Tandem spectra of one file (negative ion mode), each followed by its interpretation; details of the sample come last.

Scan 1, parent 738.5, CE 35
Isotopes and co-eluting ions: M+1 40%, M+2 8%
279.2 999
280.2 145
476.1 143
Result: Tentative composition C41H73NO8P-. The call may need more than this one scan. It comes off at 62.0 min.

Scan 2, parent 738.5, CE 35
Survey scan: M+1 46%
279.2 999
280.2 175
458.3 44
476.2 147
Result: Tentative composition C41H73NO8P-. The call may need more than this one scan. It comes off at 61.8 min.

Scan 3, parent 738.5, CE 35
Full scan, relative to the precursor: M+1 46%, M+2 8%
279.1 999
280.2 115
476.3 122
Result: Tentative composition C41H73NO8P-. The call may need more than this one scan. It comes off at 61.6 min.

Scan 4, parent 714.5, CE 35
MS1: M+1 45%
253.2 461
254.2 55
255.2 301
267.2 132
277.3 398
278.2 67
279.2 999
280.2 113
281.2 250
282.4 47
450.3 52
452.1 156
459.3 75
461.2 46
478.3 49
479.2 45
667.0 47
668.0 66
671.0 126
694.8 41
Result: Tentative composition C39H73NO8P-. The call may need more than this one scan. It comes off at 65.5 min.

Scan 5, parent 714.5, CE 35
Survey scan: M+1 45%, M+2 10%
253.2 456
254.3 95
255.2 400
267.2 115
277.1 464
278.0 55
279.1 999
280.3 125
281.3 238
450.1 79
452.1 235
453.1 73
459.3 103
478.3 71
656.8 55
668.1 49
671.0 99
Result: Tentative composition C39H73NO8P-. The call may need more than this one scan. It comes off at 66.2 min.

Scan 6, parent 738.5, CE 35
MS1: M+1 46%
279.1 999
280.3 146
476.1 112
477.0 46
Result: Tentative composition C41H73NO8P-. The call may need more than this one scan. It comes off at 61.1 min.

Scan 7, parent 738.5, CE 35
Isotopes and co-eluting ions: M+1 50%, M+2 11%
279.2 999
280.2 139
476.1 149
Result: Tentative composition C41H73NO8P-. The call may need more than this one scan. It comes off at 62.2 min.

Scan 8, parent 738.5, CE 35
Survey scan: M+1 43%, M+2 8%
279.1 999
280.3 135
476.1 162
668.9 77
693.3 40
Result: Tentative composition C41H73NO8P-. The call may need more than this one scan. It comes off at 60.5 min.

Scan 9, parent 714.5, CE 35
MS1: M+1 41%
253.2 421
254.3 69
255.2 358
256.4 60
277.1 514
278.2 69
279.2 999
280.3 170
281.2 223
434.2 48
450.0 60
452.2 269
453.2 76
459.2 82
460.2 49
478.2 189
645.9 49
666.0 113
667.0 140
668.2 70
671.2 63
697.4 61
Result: Tentative composition C39H73NO8P-. The call may need more than this one scan. It comes off at 65.9 min.

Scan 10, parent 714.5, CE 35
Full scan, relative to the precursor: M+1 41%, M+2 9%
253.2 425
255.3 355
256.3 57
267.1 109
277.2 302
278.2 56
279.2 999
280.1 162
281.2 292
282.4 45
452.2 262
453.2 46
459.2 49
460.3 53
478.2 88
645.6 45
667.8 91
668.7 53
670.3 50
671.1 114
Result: Tentative composition C39H73NO8P-. The call may need more than this one scan. It comes off at 65.1 min.

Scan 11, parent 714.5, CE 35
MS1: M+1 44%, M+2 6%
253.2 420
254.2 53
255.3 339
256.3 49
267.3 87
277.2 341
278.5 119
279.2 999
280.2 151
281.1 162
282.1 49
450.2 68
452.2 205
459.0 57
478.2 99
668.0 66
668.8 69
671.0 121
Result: Tentative composition C39H73NO8P-. The call may need more than this one scan. It comes off at 66.2 min.

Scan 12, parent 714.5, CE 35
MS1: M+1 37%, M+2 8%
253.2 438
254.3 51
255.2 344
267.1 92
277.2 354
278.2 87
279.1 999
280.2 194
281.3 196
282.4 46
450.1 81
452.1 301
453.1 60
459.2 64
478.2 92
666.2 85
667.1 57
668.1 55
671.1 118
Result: Tentative composition C39H73NO8P-. The call may need more than this one scan. It comes off at 65.8 min.

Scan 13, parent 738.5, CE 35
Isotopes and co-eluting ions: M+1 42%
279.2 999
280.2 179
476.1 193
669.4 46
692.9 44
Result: Tentative composition C41H73NO8P-. The call may need more than this one scan. It comes off at 60.9 min.

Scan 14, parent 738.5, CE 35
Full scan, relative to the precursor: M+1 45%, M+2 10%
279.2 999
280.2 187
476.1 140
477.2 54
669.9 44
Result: Tentative composition C41H73NO8P-. The call may need more than this one scan. It comes off at 62.1 min.

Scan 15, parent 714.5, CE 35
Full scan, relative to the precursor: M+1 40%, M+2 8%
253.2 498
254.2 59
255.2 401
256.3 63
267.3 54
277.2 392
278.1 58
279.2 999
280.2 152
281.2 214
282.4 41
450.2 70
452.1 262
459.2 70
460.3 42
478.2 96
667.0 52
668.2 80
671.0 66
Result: Tentative composition C39H73NO8P-. The call may need more than this one scan. It comes off at 66.6 min.

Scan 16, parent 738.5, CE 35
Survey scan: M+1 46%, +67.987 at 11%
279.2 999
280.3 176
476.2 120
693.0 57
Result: Tentative composition C41H73NO8P-. The call may need more than this one scan. It comes off at 61.6 min.

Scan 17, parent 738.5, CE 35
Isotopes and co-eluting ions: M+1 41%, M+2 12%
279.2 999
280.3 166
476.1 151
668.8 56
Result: Tentative composition C41H73NO8P-. The call may need more than this one scan. It comes off at 61.2 min.

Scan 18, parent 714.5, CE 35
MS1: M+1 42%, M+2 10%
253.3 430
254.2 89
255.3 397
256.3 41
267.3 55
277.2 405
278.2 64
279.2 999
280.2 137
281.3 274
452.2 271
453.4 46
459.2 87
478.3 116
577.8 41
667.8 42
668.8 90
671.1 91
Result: Tentative composition C39H73NO8P-. The call may need more than this one scan. It comes off at 66.4 min.

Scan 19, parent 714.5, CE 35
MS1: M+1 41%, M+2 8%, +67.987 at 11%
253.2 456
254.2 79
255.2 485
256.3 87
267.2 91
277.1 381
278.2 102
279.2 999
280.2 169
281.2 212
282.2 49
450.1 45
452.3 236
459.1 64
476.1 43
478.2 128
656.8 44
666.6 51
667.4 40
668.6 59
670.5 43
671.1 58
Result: Tentative composition C39H73NO8P-. The call may need more than this one scan. It comes off at 66.5 min.

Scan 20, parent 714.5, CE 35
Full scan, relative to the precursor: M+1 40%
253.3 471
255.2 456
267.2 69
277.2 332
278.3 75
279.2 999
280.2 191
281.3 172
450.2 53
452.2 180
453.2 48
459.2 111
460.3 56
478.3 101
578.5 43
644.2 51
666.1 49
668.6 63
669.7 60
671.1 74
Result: Tentative composition C39H73NO8P-. The call may need more than this one scan. It comes off at 65.8 min.

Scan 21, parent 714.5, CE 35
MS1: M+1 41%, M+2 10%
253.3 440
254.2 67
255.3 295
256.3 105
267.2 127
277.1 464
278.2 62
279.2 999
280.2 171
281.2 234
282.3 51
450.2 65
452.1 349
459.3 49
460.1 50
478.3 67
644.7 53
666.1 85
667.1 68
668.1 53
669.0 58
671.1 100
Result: Tentative composition C39H73NO8P-. The call may need more than this one scan. It comes off at 66.0 min.

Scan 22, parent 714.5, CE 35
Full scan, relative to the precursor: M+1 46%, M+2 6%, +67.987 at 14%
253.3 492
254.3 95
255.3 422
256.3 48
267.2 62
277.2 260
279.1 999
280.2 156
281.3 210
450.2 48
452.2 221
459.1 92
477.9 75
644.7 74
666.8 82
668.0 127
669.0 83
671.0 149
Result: Tentative composition C39H73NO8P-. The call may need more than this one scan. It comes off at 64.1 min.

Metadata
Mass spectrometer: Thermo Scientific LTQ FT
Repository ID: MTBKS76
